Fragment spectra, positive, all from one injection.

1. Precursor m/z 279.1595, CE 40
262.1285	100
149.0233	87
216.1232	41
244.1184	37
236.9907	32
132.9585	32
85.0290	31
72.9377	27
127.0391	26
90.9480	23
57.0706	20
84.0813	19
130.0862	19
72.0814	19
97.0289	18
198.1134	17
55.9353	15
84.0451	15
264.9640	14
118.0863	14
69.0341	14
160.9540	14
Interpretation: Small ions: 130.0862 C6H12NO2+, 127.0391 C6H7O3+, 118.0863 C5H12NO2+, 97.0289 C5H5O2+, 85.0290 C4H5O2+, 84.0813 C5H10N+, 84.0451 C4H6NO+, 72.0814 C4H10N+, 69.0341 C4H5O+, 57.0706 C4H9+. No confident formula. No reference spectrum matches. The spectrum may be mixed. tR 2.1 min.

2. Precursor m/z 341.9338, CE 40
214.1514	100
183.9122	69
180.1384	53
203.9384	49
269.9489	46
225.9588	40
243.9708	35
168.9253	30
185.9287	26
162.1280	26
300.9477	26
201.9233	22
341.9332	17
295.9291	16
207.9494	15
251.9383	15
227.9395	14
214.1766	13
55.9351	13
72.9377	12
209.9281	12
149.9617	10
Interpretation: Reads as inorganic or metal-containing ion. tR 2.1 min.

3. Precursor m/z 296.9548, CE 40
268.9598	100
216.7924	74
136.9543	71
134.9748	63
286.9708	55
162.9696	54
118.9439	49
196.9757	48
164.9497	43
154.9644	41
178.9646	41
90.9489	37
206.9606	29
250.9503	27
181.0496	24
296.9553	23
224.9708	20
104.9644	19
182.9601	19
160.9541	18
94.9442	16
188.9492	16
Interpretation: Reads as inorganic or metal-containing ion. tR 2.1 min.

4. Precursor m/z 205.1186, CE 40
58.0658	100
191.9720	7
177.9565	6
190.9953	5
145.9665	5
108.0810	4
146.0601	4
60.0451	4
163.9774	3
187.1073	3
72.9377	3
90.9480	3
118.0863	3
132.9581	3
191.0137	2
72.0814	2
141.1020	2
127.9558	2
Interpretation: Ion C8H17N2O4+, likely [M+H]+ of C8H16N2O4; structure open. The spectrum may be mixed. tR 2.1 min.
Peak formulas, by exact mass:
  58.0658 C3H8N+

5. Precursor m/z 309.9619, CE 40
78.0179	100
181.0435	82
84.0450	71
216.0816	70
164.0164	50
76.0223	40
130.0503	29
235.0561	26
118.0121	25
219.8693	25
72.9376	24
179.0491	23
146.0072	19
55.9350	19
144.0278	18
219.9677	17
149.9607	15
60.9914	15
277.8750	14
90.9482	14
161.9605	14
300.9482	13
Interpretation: Small ions: 84.0450 C4H6NO+. No confident formula. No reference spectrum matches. The spectrum may be mixed. tR 2.1 min.

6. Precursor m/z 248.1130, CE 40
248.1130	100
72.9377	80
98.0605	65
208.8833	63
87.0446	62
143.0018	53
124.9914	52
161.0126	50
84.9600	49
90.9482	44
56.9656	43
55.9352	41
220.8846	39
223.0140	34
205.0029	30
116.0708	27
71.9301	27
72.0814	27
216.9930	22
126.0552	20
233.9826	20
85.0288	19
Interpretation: Tentative composition C10H18NO6+. Much of the strong signal is not assigned to this ion. tR 2.1 min.

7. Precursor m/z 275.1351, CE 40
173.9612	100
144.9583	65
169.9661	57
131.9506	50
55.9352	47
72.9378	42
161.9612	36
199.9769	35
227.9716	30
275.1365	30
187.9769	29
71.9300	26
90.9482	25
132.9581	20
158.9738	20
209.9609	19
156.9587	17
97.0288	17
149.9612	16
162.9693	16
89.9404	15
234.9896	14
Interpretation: Small ions: 97.0288 C5H5O2+. No confident formula. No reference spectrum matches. The spectrum may be mixed. tR 2.1 min.

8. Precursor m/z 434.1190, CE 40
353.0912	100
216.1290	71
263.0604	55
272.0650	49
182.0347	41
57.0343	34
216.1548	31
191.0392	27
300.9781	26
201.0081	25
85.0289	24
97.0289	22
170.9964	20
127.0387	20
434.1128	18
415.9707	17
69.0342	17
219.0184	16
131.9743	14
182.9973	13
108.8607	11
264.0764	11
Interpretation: Small ions: 97.0289 C5H5O2+, 85.0289 C4H5O2+, 69.0342 C4H5O+. No confident formula. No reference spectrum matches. tR 2.1 min.

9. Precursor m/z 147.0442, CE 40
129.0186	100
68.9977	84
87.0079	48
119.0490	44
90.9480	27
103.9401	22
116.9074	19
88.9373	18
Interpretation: Ion formula C9H7O2+; adduct and structure open. May be an in-source fragment. Much of the strong signal is not assigned to this ion. The spectrum may be mixed. tR 2.1 min.

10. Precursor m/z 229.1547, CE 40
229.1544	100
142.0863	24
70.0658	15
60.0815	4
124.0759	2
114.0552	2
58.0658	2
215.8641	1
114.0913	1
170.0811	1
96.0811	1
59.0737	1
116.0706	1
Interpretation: Likely Tmap, CC(C(=O)N1CCCC1C(=O)[O-])[N+](C)(C)C (C11H21N2O3, [M]+). tR 2.1 min.
Candidates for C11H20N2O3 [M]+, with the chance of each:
  Tmap, CC(C(=O)N1CCCC1C(=O)[O-])[N+](C)(C)C (70%)
  something else (30%)
Peak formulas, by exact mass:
  58.0658 C3H8N+
  60.0815 C3H10N+ protonated trimethylamine
  70.0658 C4H8N+ pyrrolinium (proline/pyrrolidine immonium)
  114.0552 C5H8NO2+
  114.0913 C6H12NO+
  124.0759 C7H10NO+
  142.0863 C7H12NO2+ loss of C4H9NO
  170.0811 C8H12NO3+ loss of C3H9N
  229.1544 precursor

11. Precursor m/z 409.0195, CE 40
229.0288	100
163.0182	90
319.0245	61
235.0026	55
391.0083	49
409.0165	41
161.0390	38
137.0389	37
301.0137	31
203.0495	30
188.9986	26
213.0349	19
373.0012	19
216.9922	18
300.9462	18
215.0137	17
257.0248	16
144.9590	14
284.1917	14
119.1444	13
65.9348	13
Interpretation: Reads as metal adduct ion. tR 2.1 min.

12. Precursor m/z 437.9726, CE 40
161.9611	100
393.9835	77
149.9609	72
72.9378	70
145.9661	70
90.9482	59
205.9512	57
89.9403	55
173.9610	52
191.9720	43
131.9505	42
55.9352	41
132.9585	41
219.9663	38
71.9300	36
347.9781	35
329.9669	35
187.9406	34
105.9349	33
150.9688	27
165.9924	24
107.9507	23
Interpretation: Reads as inorganic or metal-containing ion. tR 2.1 min.

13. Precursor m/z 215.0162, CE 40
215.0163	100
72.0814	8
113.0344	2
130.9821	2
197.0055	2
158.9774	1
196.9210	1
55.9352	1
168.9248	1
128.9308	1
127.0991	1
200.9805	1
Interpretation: Ion formula C6H8NaO7+; adduct and structure open. tR 2.2 min.

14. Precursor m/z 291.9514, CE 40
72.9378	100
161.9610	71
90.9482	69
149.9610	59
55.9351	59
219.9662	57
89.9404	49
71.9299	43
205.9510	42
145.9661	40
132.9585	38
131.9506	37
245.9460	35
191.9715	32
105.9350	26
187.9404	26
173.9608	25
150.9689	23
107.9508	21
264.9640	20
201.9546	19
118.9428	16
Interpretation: Reads as inorganic or metal-containing ion. tR 2.1 min.

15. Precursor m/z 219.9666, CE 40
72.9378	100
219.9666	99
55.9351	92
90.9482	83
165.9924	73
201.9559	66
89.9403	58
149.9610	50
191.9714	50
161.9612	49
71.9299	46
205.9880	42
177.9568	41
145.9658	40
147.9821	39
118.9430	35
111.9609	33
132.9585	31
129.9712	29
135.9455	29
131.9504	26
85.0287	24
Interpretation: Reads as inorganic or metal-containing ion. The spectrum may be mixed. tR 2.2 min.

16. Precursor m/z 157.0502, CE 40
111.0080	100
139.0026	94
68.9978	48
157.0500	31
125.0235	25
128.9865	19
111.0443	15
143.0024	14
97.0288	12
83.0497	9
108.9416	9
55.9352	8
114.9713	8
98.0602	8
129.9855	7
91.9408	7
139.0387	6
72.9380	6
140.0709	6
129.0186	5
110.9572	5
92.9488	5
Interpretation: Ion C7H9O4+, likely [M+H]+ of C7H8O4; structure open. The spectrum may be mixed. tR 2.1 min.
Peak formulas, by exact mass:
  68.9978 C3HO2+ loss of C4H8O2
  83.0497 C5H7O+ loss of C2H2O3
  97.0288 C5H5O2+ loss of C2H4O2
  111.0080 C5H3O3+ loss of C2H6O
  111.0443 C6H7O2+ loss of CH2O2
  125.0235 C6H5O3+ loss of CH4O
  129.0186 C5H5O4+ loss of C2H4
  139.0387 C7H7O3+ loss of H2O
  157.0500 precursor

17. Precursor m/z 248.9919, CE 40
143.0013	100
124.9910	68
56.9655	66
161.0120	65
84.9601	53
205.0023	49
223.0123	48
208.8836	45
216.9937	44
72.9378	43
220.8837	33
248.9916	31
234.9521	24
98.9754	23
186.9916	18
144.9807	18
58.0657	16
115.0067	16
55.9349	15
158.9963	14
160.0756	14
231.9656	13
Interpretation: Mass differences fit CO2 to 205.0023. No confident formula. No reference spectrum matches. The spectrum may be mixed. tR 2.1 min.

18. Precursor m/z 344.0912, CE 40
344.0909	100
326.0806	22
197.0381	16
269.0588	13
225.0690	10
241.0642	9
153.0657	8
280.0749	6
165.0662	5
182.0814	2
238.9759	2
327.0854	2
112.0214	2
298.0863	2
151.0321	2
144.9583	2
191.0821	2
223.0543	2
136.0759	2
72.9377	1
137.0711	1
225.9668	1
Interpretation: Ion C13H18N3O6S+, likely [M+H]+ of C13H17N3O6S; structure open. tR 2.1 min.
Peak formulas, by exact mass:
  112.0214 C5H6NS+
  136.0759 C8H10NO+
  137.0711 C7H9N2O+
  151.0321 C7H7N2S+
  153.0657 C7H9N2O2+
  165.0662 C8H9N2O2+
  182.0814 C9H12NO3+
  191.0821 C10H11N2O2+
  197.0381 C8H9N2O2S+
  223.0543 C10H11N2O2S+
  225.0690 C10H13N2O2S+
  241.0642 C10H13N2O3S+
  280.0749 C12H14N3O3S+ loss of CH2O2 + H2O
  298.0863 C12H16N3O4S+ loss of CH2O2
  326.0806 C13H16N3O5S+ loss of H2O
  344.0909 precursor

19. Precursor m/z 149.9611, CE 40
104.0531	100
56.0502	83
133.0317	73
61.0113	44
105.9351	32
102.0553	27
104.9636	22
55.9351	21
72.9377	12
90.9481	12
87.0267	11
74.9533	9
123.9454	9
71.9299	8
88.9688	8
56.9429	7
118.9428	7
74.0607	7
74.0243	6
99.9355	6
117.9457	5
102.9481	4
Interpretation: Reads as inorganic or metal-containing ion. The spectrum may be mixed. tR 2.1 min.

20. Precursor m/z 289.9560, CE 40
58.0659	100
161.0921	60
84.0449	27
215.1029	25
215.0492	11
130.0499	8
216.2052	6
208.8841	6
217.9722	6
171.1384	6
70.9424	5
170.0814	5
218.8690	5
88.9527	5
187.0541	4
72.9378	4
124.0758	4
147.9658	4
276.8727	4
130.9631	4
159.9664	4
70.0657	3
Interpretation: Small ions: 84.0449 C4H6NO+, 58.0659 C3H8N+. No confident formula. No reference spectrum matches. The spectrum may be mixed. tR 2.1 min.

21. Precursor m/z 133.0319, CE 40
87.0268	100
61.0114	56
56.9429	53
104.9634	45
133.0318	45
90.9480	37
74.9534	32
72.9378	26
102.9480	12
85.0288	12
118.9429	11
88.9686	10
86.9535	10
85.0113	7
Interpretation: Ion formula C5H9O2S+; adduct and structure open. This ion alone may not settle the call. Much of the strong signal is not assigned to this ion. The spectrum may be mixed. tR 2.1 min.

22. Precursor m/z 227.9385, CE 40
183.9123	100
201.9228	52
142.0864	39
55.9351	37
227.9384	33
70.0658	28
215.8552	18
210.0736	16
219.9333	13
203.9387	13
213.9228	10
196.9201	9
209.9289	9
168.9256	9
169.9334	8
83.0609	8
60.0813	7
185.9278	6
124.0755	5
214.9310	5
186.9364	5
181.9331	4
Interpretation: Reads as inorganic or metal-containing ion. The spectrum may be mixed. tR 2.1 min.

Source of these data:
Source: Triticum aestivum
Mass spectrometer: Thermo Q Exactive HF-X Orbitrap
Extract: 80% methanol
Material: grain
Strain: Zhoumai 22
Method: positive polarity, C18
Run details: cultivar: ZM22; sample source: wheat grains
Title: Comparative untargeted metabolomics analysis the wheat grains in cultivars zhengmai 7698 and zhoumai 22
Repository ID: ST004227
